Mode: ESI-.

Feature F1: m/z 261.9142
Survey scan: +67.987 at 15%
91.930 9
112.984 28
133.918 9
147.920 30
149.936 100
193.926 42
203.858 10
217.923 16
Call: Reads as inorganic or metal-containing ion. Estimated probability 0.80. Retention 25.0 min. CE 21.5.

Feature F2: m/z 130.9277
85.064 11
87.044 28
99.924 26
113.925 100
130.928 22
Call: Reads as inorganic or metal-containing ion. Estimated probability 0.80. Retention 25.0 min. CE 21.5.

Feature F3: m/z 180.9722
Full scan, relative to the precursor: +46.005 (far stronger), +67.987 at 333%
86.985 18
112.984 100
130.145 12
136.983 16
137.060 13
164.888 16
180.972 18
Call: Reads as inorganic or metal-containing ion. Estimated probability 0.80. Retention 25.0 min. CE 21.5.

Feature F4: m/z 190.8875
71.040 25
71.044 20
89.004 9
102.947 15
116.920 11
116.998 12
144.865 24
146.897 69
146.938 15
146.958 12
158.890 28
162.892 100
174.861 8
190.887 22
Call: Reads as inorganic or metal-containing ion. Estimated probability 0.80. The spectrum may be mixed. Retention 25.0 min. CE 21.5.

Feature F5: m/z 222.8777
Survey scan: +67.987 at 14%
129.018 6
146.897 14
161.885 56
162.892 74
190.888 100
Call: Reads as inorganic or metal-containing ion. Estimated probability 0.80. Retention 25.0 min. CE 21.5.

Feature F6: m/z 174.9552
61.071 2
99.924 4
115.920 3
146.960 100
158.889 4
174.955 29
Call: Reads as inorganic or metal-containing ion. A better scan would help confirm this. Estimated probability 0.78. Retention 25.0 min. CE 21.5.

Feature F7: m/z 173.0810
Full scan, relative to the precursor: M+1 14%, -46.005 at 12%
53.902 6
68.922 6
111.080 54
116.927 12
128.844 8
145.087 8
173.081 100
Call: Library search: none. No confident formula. Losses from the precursor: CO to 145.087. Retention 25.0 min. CE 21.5.

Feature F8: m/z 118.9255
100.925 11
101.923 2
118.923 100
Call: Reads as inorganic or metal-containing ion. A better scan would help confirm this. Estimated probability 0.78. The spectrum may be mixed. Retention 25.0 min. CE 21.5.

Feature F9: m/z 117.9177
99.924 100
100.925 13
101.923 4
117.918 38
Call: Reads as inorganic or metal-containing ion. A better scan would help confirm this. Estimated probability 0.78. The spectrum may be mixed. Retention 25.0 min. CE 21.5.

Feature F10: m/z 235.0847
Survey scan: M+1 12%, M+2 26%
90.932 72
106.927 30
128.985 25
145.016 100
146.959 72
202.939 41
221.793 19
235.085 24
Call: Reads as inorganic or metal-containing ion. A better scan would help confirm this. Estimated probability 0.78. Retention 25.0 min. CE 21.5.

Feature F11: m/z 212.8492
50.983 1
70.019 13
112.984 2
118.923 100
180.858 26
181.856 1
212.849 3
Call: Reads as inorganic or metal-containing ion. A better scan would help confirm this. Estimated probability 0.78. The spectrum may be mixed. Retention 25.0 min. CE 21.5.

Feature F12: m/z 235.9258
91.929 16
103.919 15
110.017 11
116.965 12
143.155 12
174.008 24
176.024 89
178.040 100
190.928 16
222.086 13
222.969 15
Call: Reads as inorganic or metal-containing ion. A better scan would help confirm this. Estimated probability 0.78. The spectrum may be mixed. Retention 25.0 min. CE 21.5.

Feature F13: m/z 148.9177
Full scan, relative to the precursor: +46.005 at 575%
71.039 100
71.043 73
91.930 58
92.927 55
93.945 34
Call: Reads as inorganic or metal-containing ion. Estimated probability 0.80. Retention 25.0 min. CE 21.5.

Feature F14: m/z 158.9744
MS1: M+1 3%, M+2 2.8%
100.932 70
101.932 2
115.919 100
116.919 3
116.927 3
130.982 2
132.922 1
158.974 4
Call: Reads as inorganic or metal-containing ion. Estimated probability 0.80. Retention 25.0 min. CE 21.5.

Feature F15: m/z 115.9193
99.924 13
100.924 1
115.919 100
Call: Reads as inorganic or metal-containing ion. A better scan would help confirm this. Estimated probability 0.78. Retention 25.0 min. CE 21.5.

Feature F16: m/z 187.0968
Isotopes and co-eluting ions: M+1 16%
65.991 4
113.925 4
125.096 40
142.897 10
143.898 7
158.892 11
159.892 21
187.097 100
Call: Reads as inorganic or metal-containing ion. A better scan would help confirm this. Estimated probability 0.78. Retention 25.0 min. CE 21.5.

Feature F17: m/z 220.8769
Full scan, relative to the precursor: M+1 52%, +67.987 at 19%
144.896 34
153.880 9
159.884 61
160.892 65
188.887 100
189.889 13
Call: Reads as inorganic or metal-containing ion. Estimated probability 0.80. Retention 25.0 min. CE 21.5.

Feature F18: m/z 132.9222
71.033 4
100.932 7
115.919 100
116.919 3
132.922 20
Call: Reads as inorganic or metal-containing ion. A better scan would help confirm this. Estimated probability 0.77. Retention 25.0 min. CE 21.5.

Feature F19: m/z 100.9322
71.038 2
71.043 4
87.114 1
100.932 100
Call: Reads as inorganic or metal-containing ion. A better scan would help confirm this. Estimated probability 0.78. Retention 25.0 min. CE 21.5.

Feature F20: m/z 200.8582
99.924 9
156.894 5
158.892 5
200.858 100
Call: Reads as inorganic or metal-containing ion. Estimated probability 0.80. Retention 25.1 min. CE 21.5.

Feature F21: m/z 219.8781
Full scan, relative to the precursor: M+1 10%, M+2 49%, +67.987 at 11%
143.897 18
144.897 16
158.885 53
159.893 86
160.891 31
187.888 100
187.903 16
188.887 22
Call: Reads as inorganic or metal-containing ion. Estimated probability 0.80. Retention 25.1 min. CE 21.5.

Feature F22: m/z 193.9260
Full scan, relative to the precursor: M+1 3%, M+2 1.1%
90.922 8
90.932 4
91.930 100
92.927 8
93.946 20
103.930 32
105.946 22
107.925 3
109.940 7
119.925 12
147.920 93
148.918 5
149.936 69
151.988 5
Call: Reads as inorganic or metal-containing ion. Estimated probability 0.80. Retention 25.1 min. CE 21.5.

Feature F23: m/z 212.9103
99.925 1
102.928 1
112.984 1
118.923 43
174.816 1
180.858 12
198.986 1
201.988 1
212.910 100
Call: Reads as inorganic or metal-containing ion. Estimated probability 0.80. Retention 25.1 min. CE 21.5.

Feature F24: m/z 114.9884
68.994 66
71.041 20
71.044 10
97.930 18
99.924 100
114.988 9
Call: Reads as inorganic or metal-containing ion. A better scan would help confirm this. Estimated probability 0.78. The spectrum may be mixed. Retention 25.1 min. CE 21.5.

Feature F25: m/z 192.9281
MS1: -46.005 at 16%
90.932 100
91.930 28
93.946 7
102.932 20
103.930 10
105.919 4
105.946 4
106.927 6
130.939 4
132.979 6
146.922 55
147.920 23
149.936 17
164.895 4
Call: Reads as inorganic or metal-containing ion. Estimated probability 0.80. Retention 25.1 min. CE 21.5.

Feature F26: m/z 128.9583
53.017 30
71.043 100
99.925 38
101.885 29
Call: Reads as inorganic or metal-containing ion. A better scan would help confirm this. Estimated probability 0.78. The spectrum may be mixed. Retention 25.1 min. CE 21.5.

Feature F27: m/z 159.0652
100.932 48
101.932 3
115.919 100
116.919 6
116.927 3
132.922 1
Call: Reads as inorganic or metal-containing ion. Estimated probability 0.80. The spectrum may be mixed. Retention 25.1 min. CE 21.5.

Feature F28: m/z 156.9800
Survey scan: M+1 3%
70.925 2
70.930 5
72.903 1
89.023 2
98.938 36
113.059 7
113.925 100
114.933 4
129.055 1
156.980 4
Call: Reads as inorganic or metal-containing ion. Estimated probability 0.80. Retention 25.1 min. CE 21.5.

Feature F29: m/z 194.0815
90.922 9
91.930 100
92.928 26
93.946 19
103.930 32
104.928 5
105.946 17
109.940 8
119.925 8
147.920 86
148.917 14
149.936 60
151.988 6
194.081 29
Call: Reads as inorganic or metal-containing ion. Estimated probability 0.80. The spectrum may be mixed. Retention 25.1 min. CE 21.5.

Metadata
Organism: Solanum lycopersicum
Instrument: Thermo Q Exactive Plus Orbitrap
This injection: strain: Moneymaker; method: C30 reversed phase, negative mode; treatment: control (no waterlogging); extract: isopropanol/chloroform/methanol lipid extraction; material: roots; chromatography: Reversed phase; Thermo Accucore C30 (150 x 2.1mm,2.6um)
Study: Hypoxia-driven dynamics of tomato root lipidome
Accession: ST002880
